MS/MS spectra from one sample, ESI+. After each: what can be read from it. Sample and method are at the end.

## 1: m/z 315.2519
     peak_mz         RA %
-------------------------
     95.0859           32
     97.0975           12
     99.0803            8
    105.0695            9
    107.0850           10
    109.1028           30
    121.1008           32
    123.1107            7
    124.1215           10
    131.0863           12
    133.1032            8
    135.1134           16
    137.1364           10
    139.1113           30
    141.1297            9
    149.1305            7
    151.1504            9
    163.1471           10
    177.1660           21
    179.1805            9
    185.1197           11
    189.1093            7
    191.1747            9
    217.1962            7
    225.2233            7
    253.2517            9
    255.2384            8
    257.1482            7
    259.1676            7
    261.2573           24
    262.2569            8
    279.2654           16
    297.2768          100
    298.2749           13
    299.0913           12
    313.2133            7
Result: Ion formula probably C18H35O4+. Much of the strong signal is not assigned to this ion. RT = 9.7 min

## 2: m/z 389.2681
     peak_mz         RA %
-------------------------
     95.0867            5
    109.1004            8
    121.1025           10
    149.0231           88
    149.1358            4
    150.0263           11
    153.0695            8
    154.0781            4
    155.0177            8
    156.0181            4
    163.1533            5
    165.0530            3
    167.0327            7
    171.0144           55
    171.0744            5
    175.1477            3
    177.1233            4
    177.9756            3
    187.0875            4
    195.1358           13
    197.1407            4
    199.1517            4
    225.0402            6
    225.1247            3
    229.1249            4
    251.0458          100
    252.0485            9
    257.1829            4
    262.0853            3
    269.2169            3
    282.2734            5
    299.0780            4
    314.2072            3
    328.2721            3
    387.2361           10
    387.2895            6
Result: Ion C24H37O4+, likely [M+H]+ of C24H36O4; structure open. Much of the strong signal is not assigned to this ion. RT = 9.7 min

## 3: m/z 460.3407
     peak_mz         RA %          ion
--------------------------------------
    109.0655            3
    109.1012            8     C8H13+
    119.0852            4
    121.1020            3
    125.0954            4    C8H13O+
    139.0750            8   C8H11O2+
    149.1318            6    C11H17+
    151.1479           18    C11H19+
    153.0924            3
    167.1416           10   C11H19O+
    170.1570            3
    185.1141            2
    195.1369          100  C12H19O2+
    196.1401           15
    211.0288            8
    225.0442            3
    227.0193           10
    233.1527           81  C15H21O2+
    234.1555            8
    261.1478           76  C16H21O3+
    262.1526            9
    277.2135            8
    295.2250           13  C18H31O3+
    296.2290            3
    311.1629            4
    325.2075            3
    329.1709            7
    331.1835            2
    339.2300            3
    367.2277           10
    368.2327            5
    385.2390           21
    386.2356            9
    387.2486            9
    457.2997            2
    457.3454            5
Result: Ion formula probably C28H46NO4+. Estimated probability 0.58. RT = 9.7 min

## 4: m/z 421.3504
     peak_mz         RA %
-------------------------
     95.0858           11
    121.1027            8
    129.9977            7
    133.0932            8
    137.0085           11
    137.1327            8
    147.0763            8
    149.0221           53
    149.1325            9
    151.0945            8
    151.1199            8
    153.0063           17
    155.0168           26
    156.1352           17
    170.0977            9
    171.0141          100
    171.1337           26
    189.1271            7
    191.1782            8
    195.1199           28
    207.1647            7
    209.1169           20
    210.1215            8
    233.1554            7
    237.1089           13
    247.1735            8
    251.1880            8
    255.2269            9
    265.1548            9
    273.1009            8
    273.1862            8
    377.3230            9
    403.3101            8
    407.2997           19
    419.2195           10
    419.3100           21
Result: Ion formula probably C23H49O6+. This ion alone may not settle the call. Much of the strong signal is not assigned to this ion. RT = 9.7 min

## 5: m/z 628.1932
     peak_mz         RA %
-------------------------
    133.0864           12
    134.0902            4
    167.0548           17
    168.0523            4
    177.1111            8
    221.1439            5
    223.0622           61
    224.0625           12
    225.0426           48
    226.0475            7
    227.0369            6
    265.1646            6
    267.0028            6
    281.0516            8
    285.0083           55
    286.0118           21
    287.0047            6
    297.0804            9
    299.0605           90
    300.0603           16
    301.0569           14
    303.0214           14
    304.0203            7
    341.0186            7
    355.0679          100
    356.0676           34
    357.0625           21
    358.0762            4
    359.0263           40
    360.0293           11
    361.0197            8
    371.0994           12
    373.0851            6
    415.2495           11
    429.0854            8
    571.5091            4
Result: Likely siloxane background ion. Estimated probability 0.95. RT = 9.7 min

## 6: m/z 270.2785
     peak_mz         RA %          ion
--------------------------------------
     95.0851            3     C7H11+
     99.0485            2
     99.0794            2
    100.0482            2
    121.0631            2
    121.1024            3
    123.0788            3
    126.0891            2
    131.0846            2
    135.1150            2
    140.1061            6
    141.0716            2
    148.9889            2
    149.1361            2
    157.0943            2
    158.1531           74   C9H20NO+
    159.1566            6
    167.1193            5
    168.1008            2
    169.1048            3
    176.1671            2
    189.1048            2
    192.1391            2
    193.1013            2
    196.0954            2
    207.1432            4
    214.2158            5 C13H28NO+ loss of C4H8
    224.1330            5
    225.1592           10
    226.1464            4
    228.2300            3
    245.0909            2
    253.1965            2
    254.1917            2
    268.1965            2
    270.2787          100 C17H36NO+ (precursor)
Result: Ion C17H36NO+, likely [M+H]+ of C17H35NO; structure open. Estimated probability 0.84. RT = 9.9 min.
Ranked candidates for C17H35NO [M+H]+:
N-octylnonanamide, CCCCCCCCNC(=O)CCCCCCCC (20%)
not listed (80%)

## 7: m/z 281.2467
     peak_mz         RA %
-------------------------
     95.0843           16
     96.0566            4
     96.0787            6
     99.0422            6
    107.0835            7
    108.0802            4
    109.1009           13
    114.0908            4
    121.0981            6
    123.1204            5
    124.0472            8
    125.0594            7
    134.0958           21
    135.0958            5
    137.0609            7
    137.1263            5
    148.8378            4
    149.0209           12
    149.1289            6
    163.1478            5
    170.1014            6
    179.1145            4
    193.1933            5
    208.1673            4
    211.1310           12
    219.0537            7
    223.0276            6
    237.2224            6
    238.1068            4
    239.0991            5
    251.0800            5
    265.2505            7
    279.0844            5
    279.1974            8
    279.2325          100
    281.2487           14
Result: Ion formula probably C18H33O2+. RT = 9.9 min

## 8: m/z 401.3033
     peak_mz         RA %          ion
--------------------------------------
     95.0842            3
    187.1111            6   C13H15O+
    203.1055            4
    215.1059           12  C14H15O2+
    219.1759            3
    243.1737           63   C17H23O+
    244.1750            9
    245.1514            8  C16H21O2+
    259.1678           89  C17H23O2+
    260.1722           16
    261.1790            3
    271.1696           15  C18H23O2+
    283.2581            3
    285.1809            2
    289.1823           18
    290.1815            4
    299.2376           24   C21H31O+
    300.2399            5
    319.3120            2
    327.2305           19 C22H31O2+ loss of C4H10O
    343.1789            8
    344.1793            3
    345.2410          100 C22H33O3+ loss of C4H8
    346.2432           28
    347.2498            2
    399.2439            7
    399.3081           11
    401.3025            4 C26H41O3+ (precursor)
Result: Ion C26H41O3+, likely [M+H]+ of C26H40O3; structure open. Estimated probability 0.82. RT = 9.9 min

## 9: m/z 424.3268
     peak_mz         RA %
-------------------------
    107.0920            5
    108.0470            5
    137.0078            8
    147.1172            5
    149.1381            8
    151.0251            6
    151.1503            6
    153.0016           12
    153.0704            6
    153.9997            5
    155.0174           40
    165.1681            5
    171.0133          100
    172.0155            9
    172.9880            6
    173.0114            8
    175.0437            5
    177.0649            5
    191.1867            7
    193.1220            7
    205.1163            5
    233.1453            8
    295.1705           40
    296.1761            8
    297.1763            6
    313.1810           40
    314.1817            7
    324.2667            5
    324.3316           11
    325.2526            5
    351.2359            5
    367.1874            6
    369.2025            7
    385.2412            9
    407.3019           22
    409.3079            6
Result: Precursor loses NH3 to 407.3019. By mass alone: 153.0704 C12H9+, 147.1172 C11H15+. No confident formula. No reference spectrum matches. RT = 10.0 min

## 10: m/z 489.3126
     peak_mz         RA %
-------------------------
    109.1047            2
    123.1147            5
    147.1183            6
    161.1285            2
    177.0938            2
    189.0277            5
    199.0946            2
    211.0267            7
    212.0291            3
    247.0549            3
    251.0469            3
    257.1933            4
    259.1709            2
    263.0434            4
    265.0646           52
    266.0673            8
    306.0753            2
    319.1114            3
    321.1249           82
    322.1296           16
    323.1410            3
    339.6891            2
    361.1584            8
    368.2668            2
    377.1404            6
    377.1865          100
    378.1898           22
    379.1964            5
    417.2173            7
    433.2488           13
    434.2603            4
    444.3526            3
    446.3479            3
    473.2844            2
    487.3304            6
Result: Precursor loses C4H8 to 433.2488. Formula candidates: C28H45N2O3S+ (score 0.08, explains 71%). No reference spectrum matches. RT = 10.1 min

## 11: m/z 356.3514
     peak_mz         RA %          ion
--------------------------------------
     95.0849           37     C7H11+
     97.0656           24
     97.1014           29     C7H13+
    100.0761           37   C5H10NO+
    107.0864           44
    109.1019           33
    111.0810           34    C7H11O+
    111.1150           37
    114.0929           40
    121.1001           60     C9H13+
    123.1171           23     C9H15+
    125.0960           42    C8H13O+
    125.1328           24     C9H17+
    128.1056           24   C7H14NO+
    135.1176           69
    139.1100           19
    149.1316           46    C11H17+
    153.1273           29   C10H17O+
    156.1398           20
    163.1487           24
    167.1427           19   C11H19O+
    170.1521           21
    177.1653           22
    184.1694           23  C11H22NO+
    191.1778           18    C14H23+
    195.1771           15
    198.1865           16
    205.1962           23
    219.2105           21
    285.0097           19
    296.2918           21
    296.3269           16
    303.3034           44 C22H39+ loss of 2 H2O + NH3
    321.3159           50 C22H41O+ loss of H2O + NH3
    338.3403          100 C22H44NO+ loss of H2O
    339.3430           28
Result: Ion C22H46NO2+, likely [M+H]+ of C22H45NO2; structure open. Class: Fatty Acyls. Estimated probability 0.79. RT = 10.1 min.
Ranked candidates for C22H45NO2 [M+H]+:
NC(=O)CCCCCCCCCCCCCCCCCCCCCO (in silico) (13%)
not listed (87%)

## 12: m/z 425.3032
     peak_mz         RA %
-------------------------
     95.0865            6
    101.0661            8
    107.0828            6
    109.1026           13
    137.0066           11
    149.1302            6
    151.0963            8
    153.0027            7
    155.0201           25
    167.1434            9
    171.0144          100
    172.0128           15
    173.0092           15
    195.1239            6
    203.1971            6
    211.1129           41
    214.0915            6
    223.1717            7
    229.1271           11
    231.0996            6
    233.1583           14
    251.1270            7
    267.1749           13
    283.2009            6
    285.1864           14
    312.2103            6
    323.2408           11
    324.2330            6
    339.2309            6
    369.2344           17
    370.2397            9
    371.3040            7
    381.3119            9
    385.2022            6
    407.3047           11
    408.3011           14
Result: Ion formula probably C28H41O3+. Much of the strong signal is not assigned to this ion. RT = 10.2 min

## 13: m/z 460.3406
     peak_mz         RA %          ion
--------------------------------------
    109.1009           13     C8H13+
    125.0968            4
    139.0739           14   C8H11O2+
    149.1318           15    C11H17+
    151.1479           17    C11H19+
    152.1516            2
    167.1436           11   C11H19O+
    177.0909           10  C11H13O2+
    177.1280            3
    195.1378          100  C12H19O2+
    196.1415           14
    211.0252            3
    227.0224            2
    233.1519           28  C15H21O2+
    234.1578            6
    237.1477            3
    331.1888           12  C20H27O4+
    332.1893            3
    369.2414            2
    387.2517           11 C24H35O4+ loss of C4H11N
    388.2581            3
    443.3181            2
Result: Ion formula probably C28H46NO4+. Estimated probability 0.67. RT = 10.2 min

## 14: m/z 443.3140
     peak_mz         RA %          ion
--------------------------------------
     95.0850            8     C7H11+
    109.0606            5
    109.1006           29     C8H13+
    111.0817           14
    121.0999            8     C9H13+
    138.0961            5
    139.0762           27
    145.0971            4
    149.0207            4
    149.1329           22    C11H17+
    151.1479           37    C11H19+
    153.0943            7
    153.1254            4
    160.1208            4
    164.1530            5
    177.1228            7
    193.1654            6
    195.1378          100  C12H19O2+
    196.1414           23
    209.2275            4
    211.1485            4    C16H19+
    233.1520           61  C15H21O2+
    235.1456            5
    235.1687            5  C15H23O2+
    260.2148            4
    280.2886            4
    303.0140            5
    307.2959            7
    310.3087            5
    311.1739            5
    331.1919            7
    341.1848            5
    370.2060            5
    387.2590            6
    406.3780            5
    441.3133           16
Result: Ion formula probably C28H43O4+. Estimated probability 0.58. RT = 10.2 min

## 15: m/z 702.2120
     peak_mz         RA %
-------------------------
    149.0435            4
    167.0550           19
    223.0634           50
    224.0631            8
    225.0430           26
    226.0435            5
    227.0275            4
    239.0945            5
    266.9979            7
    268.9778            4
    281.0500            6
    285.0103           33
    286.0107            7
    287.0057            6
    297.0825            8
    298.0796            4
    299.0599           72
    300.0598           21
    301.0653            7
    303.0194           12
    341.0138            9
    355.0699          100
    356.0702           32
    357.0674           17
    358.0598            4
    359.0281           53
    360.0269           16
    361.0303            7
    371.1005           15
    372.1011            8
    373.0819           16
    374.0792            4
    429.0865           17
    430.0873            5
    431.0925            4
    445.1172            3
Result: Likely siloxane background ion. Estimated probability 0.95. RT = 10.3 min

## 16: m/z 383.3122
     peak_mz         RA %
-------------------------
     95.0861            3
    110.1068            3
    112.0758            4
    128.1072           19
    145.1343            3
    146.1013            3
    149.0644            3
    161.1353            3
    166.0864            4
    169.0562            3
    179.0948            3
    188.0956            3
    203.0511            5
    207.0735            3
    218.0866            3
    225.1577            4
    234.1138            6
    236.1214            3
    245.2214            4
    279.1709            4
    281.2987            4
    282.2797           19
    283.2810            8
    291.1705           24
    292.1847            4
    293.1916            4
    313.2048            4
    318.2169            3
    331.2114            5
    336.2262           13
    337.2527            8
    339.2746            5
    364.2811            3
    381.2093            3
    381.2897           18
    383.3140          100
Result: By mass alone: 128.1072 C7H14NO+, 112.0758 C6H10NO+, 95.0861 C7H11+. No confident formula. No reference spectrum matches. RT = 10.4 min

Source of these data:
Organism: Staphylococcus aureus
Instrument: maXis
Medium: BHI liquid medium
Setting: anaerobic culture
Method: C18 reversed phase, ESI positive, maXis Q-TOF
Treatment: monoculture
Strain: JE2
Material: culture supernatant XAD16 extract
Project: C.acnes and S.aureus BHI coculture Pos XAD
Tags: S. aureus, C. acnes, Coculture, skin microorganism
